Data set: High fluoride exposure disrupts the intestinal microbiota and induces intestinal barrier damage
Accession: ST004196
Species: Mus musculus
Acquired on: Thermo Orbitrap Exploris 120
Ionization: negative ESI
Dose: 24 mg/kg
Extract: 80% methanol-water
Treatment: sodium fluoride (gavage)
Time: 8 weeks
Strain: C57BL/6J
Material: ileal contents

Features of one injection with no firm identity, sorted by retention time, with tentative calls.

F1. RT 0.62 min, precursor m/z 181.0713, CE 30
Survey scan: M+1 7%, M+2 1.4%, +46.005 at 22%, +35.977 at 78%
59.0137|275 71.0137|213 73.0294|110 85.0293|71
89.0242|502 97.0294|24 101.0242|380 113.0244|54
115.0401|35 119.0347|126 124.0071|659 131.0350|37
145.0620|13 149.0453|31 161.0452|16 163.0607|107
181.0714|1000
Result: Tentatively Mannitol, OCC(O)C(O)C(O)C(O)CO or a related isomer (C6H14O6, [M-H]-). Likely class: Organooxygen compounds.
Peak assignments: 59.0137 = C2H3O2- (loss of C4H10O4); 71.0137 = C3H3O2- (loss of C3H10O4); 73.0294 = C3H5O2- (loss of C3H8O4); 85.0293 = C4H5O2- (loss of C2H8O4); 89.0242 = C3H5O3- (loss of C3H8O3); 101.0242 = C4H5O3- (loss of C2H8O3); 113.0244 = C5H5O3- (loss of CH8O3); 115.0401 = C5H7O3- (loss of CH6O3); 119.0347 = C4H7O4- (loss of C2H6O2); 131.0350 = C5H7O4- (loss of CH6O2); 149.0453 = C5H9O5- (loss of CH4O); 163.0607 = C6H11O5- (loss of H2O); 181.0714 = C6H13O6- (precursor)
Ranked candidates for C6H14O6 [M-H]-: Mannitol, OCC(O)C(O)C(O)C(O)CO: 58%; 2-(hydroxymethyl)pentane-1,2,3,4,5-pentol, OCC(O)C(O)C(O)(CO)CO: 6%; hexane-1,1,2,4,5,6-hexol, OCC(O)C(O)CC(O)C(O)O: 4%; hexane-1,2,3,4,5,5-hexol, CC(O)(O)C(O)C(O)C(O)CO: 3%; something else: 29%

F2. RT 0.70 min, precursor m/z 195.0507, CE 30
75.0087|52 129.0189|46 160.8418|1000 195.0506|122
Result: Ion formula probably C6H11O7-. Some main peaks are unassigned, so the spectrum may be mixed. The spectrum may be mixed.

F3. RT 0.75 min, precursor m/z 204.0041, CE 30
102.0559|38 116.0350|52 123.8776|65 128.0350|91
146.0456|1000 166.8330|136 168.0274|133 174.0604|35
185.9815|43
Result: Neutral losses: HCl to 168.0274.

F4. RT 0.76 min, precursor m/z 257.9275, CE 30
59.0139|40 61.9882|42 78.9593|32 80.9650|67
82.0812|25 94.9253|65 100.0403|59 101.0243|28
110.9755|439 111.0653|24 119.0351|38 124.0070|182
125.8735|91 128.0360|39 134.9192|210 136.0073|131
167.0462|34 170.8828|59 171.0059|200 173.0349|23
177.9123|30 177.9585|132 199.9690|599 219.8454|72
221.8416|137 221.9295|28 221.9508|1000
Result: Likely inorganic or metal-containing ion. The spectrum may be mixed.

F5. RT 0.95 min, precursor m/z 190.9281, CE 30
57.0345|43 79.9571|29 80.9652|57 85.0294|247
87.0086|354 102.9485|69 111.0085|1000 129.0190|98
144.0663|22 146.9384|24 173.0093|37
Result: Likely inorganic or metal-containing ion. A better scan would help confirm this. The spectrum may be mixed.

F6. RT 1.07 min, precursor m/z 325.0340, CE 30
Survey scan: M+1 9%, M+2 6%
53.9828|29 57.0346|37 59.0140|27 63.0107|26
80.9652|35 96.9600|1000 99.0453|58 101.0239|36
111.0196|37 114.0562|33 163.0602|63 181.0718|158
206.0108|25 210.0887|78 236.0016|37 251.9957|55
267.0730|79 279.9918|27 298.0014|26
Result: Ion formula probably C9H13N2O9S-.
Peak assignments: 96.9600 = HO4S-; 99.0453 = C5H7O2-; 163.0602 = C6H11O5- (loss of C3H2N2O4S); 181.0718 = C6H13O6- (loss of C3N2O3S)
Ranked candidates for C9H14N2O9S [M-H]-: O=C1CCN(C2OC(COS(=O)(=O)O)C(O)C2O)C(=O)N1 (in silico): 12%; something else: 88%

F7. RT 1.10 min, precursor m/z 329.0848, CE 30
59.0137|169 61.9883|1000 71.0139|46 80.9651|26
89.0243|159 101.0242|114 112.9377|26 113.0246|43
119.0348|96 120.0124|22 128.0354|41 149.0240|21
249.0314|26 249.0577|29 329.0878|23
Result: Unassigned.

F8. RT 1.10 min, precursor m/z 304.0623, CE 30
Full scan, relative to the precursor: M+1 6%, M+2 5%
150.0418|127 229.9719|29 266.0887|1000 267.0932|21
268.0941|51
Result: Tentatively 2'-Deoxyguanosine, N=c1nc(O)c2ncn(C3CC(O)C(CO)O3)c2[nH]1 (C10H13N5O4, [M+Cl]-). The selected precursor is its M+2 isotope peak.

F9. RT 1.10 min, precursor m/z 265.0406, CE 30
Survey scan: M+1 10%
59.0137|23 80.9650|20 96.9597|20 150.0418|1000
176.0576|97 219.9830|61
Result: The ion is C9H12ClN2O5-. The selected precursor is its M+2 isotope peak.

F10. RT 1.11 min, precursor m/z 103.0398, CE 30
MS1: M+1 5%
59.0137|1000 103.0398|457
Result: [M-H]- of C4H8O3, probably 3-hydroxybutyric acid, CC(O)CC(=O)O.
Peak assignments: 59.0137 = C2H3O2- acetate or sugar cross-ring ion; 103.0398 = C4H7O3- (precursor)
Ranked candidates for C4H8O3 [M-H]-: 3-hydroxybutyric acid, CC(O)CC(=O)O: 77%; 1,3-Dihydroxybutan-2-one, CC(O)C(=O)CO: 7%; something else: 16%

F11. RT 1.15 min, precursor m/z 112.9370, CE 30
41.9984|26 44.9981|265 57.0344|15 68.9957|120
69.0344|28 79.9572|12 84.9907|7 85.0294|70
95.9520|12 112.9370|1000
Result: Unknown. The spectrum may be mixed.

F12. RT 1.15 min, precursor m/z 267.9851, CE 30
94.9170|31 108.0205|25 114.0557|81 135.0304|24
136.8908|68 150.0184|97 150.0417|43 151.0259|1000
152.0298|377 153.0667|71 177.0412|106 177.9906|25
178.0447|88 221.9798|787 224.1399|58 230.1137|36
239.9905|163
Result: Neutral losses: CH2O2 to 221.9798. The spectrum may be mixed.

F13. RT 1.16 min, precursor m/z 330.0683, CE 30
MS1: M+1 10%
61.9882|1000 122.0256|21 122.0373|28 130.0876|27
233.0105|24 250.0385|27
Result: Candidate ion formulas, none certain: C16H10F2N3O3- (77% of fragment height).

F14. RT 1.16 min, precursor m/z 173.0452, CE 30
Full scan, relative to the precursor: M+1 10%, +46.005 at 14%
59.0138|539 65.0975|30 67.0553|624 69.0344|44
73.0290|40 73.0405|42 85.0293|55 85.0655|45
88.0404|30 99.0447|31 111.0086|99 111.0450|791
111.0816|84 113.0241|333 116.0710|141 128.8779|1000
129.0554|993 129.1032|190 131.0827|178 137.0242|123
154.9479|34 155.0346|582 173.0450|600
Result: The ion is C7H9O5-.
Peak assignments: 59.0138 = C2H3O2- (loss of C5H6O3); 67.0553 = C5H7- (loss of C2H2O5); 69.0344 = C4H5O- (loss of C3H4O4); 73.0290 = C3H5O2- (loss of C4H4O3); 85.0293 = C4H5O2- (loss of C3H4O3); 85.0655 = C5H9O- (loss of C2O4); 111.0086 = C5H3O3- (loss of C2H6O2); 111.0450 = C6H7O2- (loss of CH2O3); 113.0241 = C5H5O3- (loss of C2H4O2); 129.0554 = C6H9O3- (loss of CO2); 137.0242 = C7H5O3- (loss of 2 H2O); 155.0346 = C7H7O4- (loss of H2O); 173.0450 = C7H9O5- (precursor)

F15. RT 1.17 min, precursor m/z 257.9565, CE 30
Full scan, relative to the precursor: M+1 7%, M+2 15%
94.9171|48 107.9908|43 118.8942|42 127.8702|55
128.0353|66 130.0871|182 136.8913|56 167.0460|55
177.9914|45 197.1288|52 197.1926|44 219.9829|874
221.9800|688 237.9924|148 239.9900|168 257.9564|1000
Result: Neutral losses: HCl to 221.9800.
